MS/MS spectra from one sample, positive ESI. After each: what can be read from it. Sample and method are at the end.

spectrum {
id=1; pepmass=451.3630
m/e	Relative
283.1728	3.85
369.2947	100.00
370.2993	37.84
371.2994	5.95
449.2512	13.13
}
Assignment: The ion is C24H51O7+. A better scan would help confirm this. Much of the strong signal is not assigned to this ion. Observed at 6.7 min.

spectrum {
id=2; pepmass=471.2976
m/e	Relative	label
133.0848	6.54	C6H13O3+
177.1118	4.63	C8H17O4+
195.1227	21.81	C8H19O5+
196.1272	4.88
391.3410	100.00	C22H47O5+ (loss of SO3)
392.3450	20.35
}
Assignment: Likely CCCCCCCCCCCCCCOCCOCCOCCOCCOS(=O)(=O)O or a close isomer (C22H46O8S, [M+H]+). Likely class: Organic sulfuric acids and derivatives. Observed at 6.9 min.
Structure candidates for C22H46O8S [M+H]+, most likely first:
  CCCCCCCCCCCCCCOCCOCCOCCOCCOS(=O)(=O)O 0.71
  not listed 0.29

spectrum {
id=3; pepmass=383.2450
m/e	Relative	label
89.0593	3.43
107.0702	100.00	C4H11O3+
108.0741	5.32
187.0250	24.43
303.2879	14.81	C18H39O3+ (loss of SO3)
}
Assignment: Likely 2-(2-tetradecoxyethoxy)ethyl hydrogen sulfate, CCCCCCCCCCCCCCOCCOCCOS(=O)(=O)O or a close isomer (C18H38O6S, [M+H]+). Likely class: Organic sulfuric acids and derivatives. Observed at 6.6 min.
Structure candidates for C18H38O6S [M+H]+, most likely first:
  2-(2-tetradecoxyethoxy)ethyl hydrogen sulfate, CCCCCCCCCCCCCCOCCOCCOS(=O)(=O)O 0.75
  not listed 0.25

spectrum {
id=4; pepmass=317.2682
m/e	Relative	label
93.0666	6.70
95.0859	16.69	C7H11+
97.1021	6.20	C7H13+
109.1046	6.29
111.1196	16.98
123.1186	15.28
127.1512	7.59
137.1357	8.89
149.0594	7.19
159.1138	7.39
185.0906	6.79
197.2283	6.89
198.2393	7.29
207.2113	19.38	C15H27+
208.2180	11.29
225.2183	30.96
232.0943	6.40
243.2369	6.40
269.1323	6.99
299.2566	100.00	C18H35O3+ (loss of H2O)
300.2640	12.68
315.1427	6.29
}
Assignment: Ion C18H37O4+, likely [M+H]+ of C18H36O4; structure open. A better scan would help confirm this. Observed at 6.8 min.

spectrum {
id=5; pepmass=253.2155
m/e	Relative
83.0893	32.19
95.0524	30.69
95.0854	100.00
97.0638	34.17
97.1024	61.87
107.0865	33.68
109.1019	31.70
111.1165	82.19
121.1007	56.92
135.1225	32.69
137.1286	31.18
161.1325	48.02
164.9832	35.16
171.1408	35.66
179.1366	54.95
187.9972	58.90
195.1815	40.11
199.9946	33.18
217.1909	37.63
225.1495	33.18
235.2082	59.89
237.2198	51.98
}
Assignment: Small ions: 121.1007 C9H13+, 111.1165 C8H15+, 109.1019 C8H13+, 107.0865 C8H11+, 95.0854 C7H11+. Formula: undetermined. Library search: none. Observed at 6.8 min.

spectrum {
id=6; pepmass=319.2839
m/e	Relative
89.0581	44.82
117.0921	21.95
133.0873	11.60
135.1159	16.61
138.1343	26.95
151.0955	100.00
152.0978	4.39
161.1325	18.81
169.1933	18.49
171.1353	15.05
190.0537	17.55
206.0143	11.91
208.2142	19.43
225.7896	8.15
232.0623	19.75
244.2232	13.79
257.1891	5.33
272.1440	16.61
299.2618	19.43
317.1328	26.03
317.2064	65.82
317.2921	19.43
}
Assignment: Ion C18H39O4+, likely [M+H]+ of C18H38O4; structure open. Much of the strong signal is not assigned to this ion. Observed at 6.7 min.

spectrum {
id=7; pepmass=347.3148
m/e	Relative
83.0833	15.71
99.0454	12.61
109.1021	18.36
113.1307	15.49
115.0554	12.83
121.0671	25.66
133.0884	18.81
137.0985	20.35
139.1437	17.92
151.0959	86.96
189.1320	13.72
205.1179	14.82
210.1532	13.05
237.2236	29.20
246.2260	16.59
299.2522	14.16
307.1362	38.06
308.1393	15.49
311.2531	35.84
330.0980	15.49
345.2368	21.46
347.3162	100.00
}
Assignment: Best ion formula, uncertain: C20H43O4+. A better scan would help confirm this. Much of the strong signal is not assigned to this ion. Observed at 6.8 min.

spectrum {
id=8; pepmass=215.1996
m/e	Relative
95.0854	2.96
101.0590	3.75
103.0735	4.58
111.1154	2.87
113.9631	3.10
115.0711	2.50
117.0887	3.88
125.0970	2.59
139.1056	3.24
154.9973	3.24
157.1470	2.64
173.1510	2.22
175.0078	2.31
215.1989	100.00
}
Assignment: Ion C13H27O2+, likely [M+H]+ of C13H26O2; structure open. Observed at 6.7 min.

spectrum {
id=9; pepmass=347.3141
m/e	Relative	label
85.1018	6.00	C6H13+
89.0596	12.60
113.0565	4.17
132.9564	3.12
133.0867	51.61
141.1611	5.36
151.0960	100.00	C6H15O4+
152.1041	4.46
197.2266	7.79	C14H29+
289.1094	3.52
307.1379	3.12
345.2482	6.60
347.3133	54.25	C20H43O4+ precursor
}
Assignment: Likely 2-[2-(2-tetradecoxyethoxy)ethoxy]ethanol, CCCCCCCCCCCCCCOCCOCCOCCO or a close isomer (C20H42O4, [M+H]+). Likely class: Organooxygen compounds. Observed at 6.8 min.
Structure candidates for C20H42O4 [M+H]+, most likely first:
  2-[2-(2-tetradecoxyethoxy)ethoxy]ethanol, CCCCCCCCCCCCCCOCCOCCOCCO 0.70
  not listed 0.30

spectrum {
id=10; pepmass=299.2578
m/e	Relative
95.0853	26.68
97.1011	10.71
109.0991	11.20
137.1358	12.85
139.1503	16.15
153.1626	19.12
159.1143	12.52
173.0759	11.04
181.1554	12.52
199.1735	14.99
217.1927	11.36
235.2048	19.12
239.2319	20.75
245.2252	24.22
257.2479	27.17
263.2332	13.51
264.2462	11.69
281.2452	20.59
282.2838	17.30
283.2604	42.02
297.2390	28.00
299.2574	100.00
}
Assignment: The ion is C18H35O3+. Observed at 6.8 min.

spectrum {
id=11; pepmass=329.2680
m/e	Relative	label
93.0697	5.04	C7H9+
109.1038	5.44
111.1141	5.28
115.1170	5.59
123.1137	13.87
135.1203	9.22
138.1363	5.44
149.0553	5.52
155.0172	6.23
159.1170	5.36	C12H15+
163.1428	8.91
175.1374	4.57
219.2117	33.01	C16H27+
220.2093	16.31
237.2218	100.00	C16H29O+ (loss of C3H8O3)
238.2257	7.72
255.2307	12.45	C16H31O2+ (loss of C3H6O2)
256.2298	4.65
256.9440	5.04
311.2560	21.91	C19H35O3+ (loss of H2O)
312.2608	22.85
329.2675	33.89	C19H37O4+ precursor
}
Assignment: A weak lead: MG 16:1, C19H36O4, [M+H]+. Observed at 6.8 min.

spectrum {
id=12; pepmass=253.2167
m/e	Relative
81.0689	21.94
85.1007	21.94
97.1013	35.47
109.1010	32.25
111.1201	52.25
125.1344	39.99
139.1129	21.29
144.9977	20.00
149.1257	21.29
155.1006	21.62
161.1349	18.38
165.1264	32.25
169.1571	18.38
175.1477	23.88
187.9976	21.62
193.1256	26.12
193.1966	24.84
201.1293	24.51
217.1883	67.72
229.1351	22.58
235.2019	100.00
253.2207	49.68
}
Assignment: Best ion formula, uncertain: C16H29O2+. May be an in-source fragment. Much of the strong signal is not assigned to this ion. Observed at 6.8 min.

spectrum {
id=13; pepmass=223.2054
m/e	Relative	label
95.0855	4.80	C7H11+
97.0657	2.71	C6H9O+
97.1067	4.80
109.1024	5.64
111.0782	2.71
125.1344	4.17
127.1118	2.92	C8H15O+ (loss of C7H12)
139.1072	2.24
149.1279	4.39
165.1612	2.66
167.1432	2.04	C11H19O+ (loss of C4H8)
173.1286	2.77
200.9825	2.87
204.0616	1.77
205.1944	28.66	C15H25+ (loss of H2O)
206.2011	6.16
212.0571	1.41
217.0739	2.82
223.2050	100.00	C15H27O+ precursor
}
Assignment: Ion C15H27O+, likely [M+H]+ of C15H26O; structure open. Observed at 6.9 min.
Structure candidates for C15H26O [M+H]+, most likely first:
  Guaiol(-), CC1CCC(C(C)(C)O)CC2=C1CCC2C 0.44
  1,2,2,4-tetramethyltricyclo[5.3.1.03,8]undecan-3-ol, CC1CCC2CC3(C)CCC2C1(O)C3(C)C 0.08
  Maalioxide, CC12CCCC3C1C(C)(CCC2)OC3(C)C 0.04
  not listed 0.44

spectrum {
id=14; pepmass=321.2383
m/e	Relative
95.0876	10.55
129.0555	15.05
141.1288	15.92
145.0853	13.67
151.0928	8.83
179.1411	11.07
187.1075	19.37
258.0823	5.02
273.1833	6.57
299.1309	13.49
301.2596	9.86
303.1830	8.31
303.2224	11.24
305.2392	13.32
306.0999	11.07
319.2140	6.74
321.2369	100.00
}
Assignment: The ion is C18H34NaO3+. This ion alone may not settle the call. Observed at 6.8 min.

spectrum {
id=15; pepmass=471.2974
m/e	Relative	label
89.0611	3.27
133.0862	4.32	C6H13O3+
195.1225	19.38	C8H19O5+
391.3402	100.00	C22H47O5+ (loss of SO3)
392.3451	21.08
393.3500	4.11
}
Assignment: Likely CCCCCCCCCCCCCCOCCOCCOCCOCCOS(=O)(=O)O or a close isomer (C22H46O8S, [M+H]+). Likely class: Organic sulfuric acids and derivatives. Observed at 6.8 min.
Structure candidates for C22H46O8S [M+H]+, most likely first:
  CCCCCCCCCCCCCCOCCOCCOCCOCCOS(=O)(=O)O 0.72
  not listed 0.28

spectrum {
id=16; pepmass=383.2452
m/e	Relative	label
89.0595	3.13
107.0696	100.00	C4H11O3+
108.0734	7.78
187.0263	24.26	C4H11O6S+
303.2884	20.87	C18H39O3+ (loss of SO3)
}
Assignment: Likely 2-(2-tetradecoxyethoxy)ethyl hydrogen sulfate, CCCCCCCCCCCCCCOCCOCCOS(=O)(=O)O or a close isomer (C18H38O6S, [M+H]+). Likely class: Organic sulfuric acids and derivatives. Observed at 6.7 min.
Structure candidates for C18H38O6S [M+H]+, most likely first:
  2-(2-tetradecoxyethoxy)ethyl hydrogen sulfate, CCCCCCCCCCCCCCOCCOCCOS(=O)(=O)O 0.74
  not listed 0.26

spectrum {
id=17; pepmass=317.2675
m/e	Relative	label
95.0862	22.16	C7H11+
97.1013	8.93	C7H13+
109.1007	10.33	C8H13+
111.1187	14.72
112.1190	3.43
123.1167	14.28	C9H15+
125.1235	3.28
137.1298	7.14
138.1382	4.30
149.0616	5.94
165.1657	3.38
203.0172	3.43
207.2122	19.26
225.2199	21.29	C15H29O+ (loss of C3H8O3)
226.2307	4.87
231.0649	3.91
243.2353	4.34
299.2563	100.00	C18H35O3+ (loss of H2O)
300.2606	9.46
315.1376	15.30
317.2689	9.70	C18H37O4+ precursor
}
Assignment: Ion C18H37O4+, likely [M+H]+ of C18H36O4; structure open. A better scan would help confirm this. Observed at 6.8 min.

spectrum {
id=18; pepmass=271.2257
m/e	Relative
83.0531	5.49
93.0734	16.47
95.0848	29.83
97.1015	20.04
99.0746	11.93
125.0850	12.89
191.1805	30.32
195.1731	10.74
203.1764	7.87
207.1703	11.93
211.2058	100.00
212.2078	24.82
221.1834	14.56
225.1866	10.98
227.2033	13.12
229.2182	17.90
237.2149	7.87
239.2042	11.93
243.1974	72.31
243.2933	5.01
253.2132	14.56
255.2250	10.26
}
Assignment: Best ion formula, uncertain: C16H31O3+. Observed at 6.6 min.

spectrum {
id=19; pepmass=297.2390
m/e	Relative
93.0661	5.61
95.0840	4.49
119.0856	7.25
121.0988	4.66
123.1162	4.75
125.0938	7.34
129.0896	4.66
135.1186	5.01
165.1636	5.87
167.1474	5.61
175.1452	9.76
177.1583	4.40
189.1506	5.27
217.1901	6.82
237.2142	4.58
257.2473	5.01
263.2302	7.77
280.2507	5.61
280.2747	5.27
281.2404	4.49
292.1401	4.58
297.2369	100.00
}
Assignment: The ion is C16H34NaO3+. This ion alone may not settle the call. Observed at 6.7 min.

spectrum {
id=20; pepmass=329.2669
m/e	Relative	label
95.0852	15.53	C7H11+
98.1065	9.11
121.1006	10.32	C9H13+
129.0528	7.20
135.1201	11.71
137.1339	10.32
141.1611	6.42
149.1310	10.32	C11H17+
167.1390	8.94
174.9896	5.38
185.1496	5.64
217.1963	5.20	C16H25+
219.2099	41.19	C16H27+
220.2131	8.33
237.2213	100.00	C16H29O+ (loss of C3H8O3)
238.2226	23.50
255.2339	29.05
256.2299	7.63
283.1525	6.68
311.2548	73.83
312.2628	25.42
329.2704	22.12	C19H37O4+ precursor
}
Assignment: Ion C19H37O4+, likely [M+H]+ of C19H36O4; structure open. A better scan would help confirm this. Observed at 6.7 min.

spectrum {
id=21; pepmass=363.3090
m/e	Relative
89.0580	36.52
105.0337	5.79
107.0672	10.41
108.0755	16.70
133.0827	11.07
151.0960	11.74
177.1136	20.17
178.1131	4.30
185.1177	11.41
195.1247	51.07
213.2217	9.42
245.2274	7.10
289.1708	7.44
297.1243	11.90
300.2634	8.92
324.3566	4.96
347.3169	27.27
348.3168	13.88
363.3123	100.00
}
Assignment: Best ion formula, uncertain: C20H43O5+. Observed at 6.7 min.

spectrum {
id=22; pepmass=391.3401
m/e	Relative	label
85.1042	5.55
89.0588	13.65
89.0766	5.65
113.1331	5.44	C8H17+
121.0998	6.93	C9H13+
125.1313	5.44	C9H17+
127.1477	10.24	C9H19+
133.0871	10.66
134.0930	6.82
149.0207	8.64
173.0015	5.65
177.1124	17.05
195.1214	29.86	C8H19O5+
196.1160	6.29
197.2287	5.44
305.1134	12.48
311.2204	5.76
329.0084	7.57
329.2234	5.86
333.2992	6.82	C19H41O4+ (loss of C3H6O)
348.1485	6.61
391.3404	100.00	C22H47O5+ precursor
}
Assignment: Ion C22H47O5+, likely [M+H]+ of C22H46O5; structure open. A better scan would help confirm this. Observed at 6.8 min.
Structure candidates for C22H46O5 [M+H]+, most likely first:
  2-[2-[2-(2-tetradecoxyethoxy)ethoxy]ethoxy]ethanol, CCCCCCCCCCCCCCOCCOCCOCCOCCO 0.31
  2-[2-[2-(2-tetradecan-6-yloxyethoxy)ethoxy]ethoxy]ethanol, CCCCCCCCC(CCCCC)OCCOCCOCCOCCO 0.06
  2-[2-[2-(2-tetradecan-7-yloxyethoxy)ethoxy]ethoxy]ethanol, CCCCCCCC(CCCCCC)OCCOCCOCCOCCO 0.04
  1-[2-[2-[2-(2-heptoxyethoxy)ethoxy]ethoxy]ethoxy]heptane, CCCCCCCOCCOCCOCCOCCOCCCCCCC 0.03
  1-[2-[2-[2-(2-hexoxyethoxy)ethoxy]ethoxy]ethoxy]octane, CCCCCCCCOCCOCCOCCOCCOCCCCCC 0.03
  not listed 0.53

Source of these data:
Species: Homo sapiens
Instrument: maXis
Preparation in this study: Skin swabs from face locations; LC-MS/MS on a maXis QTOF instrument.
Material: facial skin swab
Time: day 14, 84 hours after use
Treatment: Colgate facial cleanser
Data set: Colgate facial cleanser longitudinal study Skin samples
Tags: Facial cleanser, skin, temporal
MassIVE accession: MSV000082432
